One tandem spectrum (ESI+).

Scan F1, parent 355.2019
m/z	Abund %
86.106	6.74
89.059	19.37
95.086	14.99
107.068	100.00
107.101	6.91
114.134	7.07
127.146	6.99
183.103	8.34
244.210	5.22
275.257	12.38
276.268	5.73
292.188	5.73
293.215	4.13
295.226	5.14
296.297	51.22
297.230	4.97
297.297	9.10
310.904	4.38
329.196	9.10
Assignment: Best ion formula, uncertain: C21H27N2O3+. Some main peaks are unassigned, so the spectrum may be mixed. It comes off at 358 s.

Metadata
Source: Homo sapiens
MS platform: maXis
Preparation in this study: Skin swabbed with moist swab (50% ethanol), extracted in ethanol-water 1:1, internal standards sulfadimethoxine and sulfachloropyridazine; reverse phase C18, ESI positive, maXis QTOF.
Material: facial skin swab
Clinical group: healthy
Method: C18 reverse phase, ESI positive, maXis
Extract: ethanol-water 1:1
Title: Shiseido skin samples
Repository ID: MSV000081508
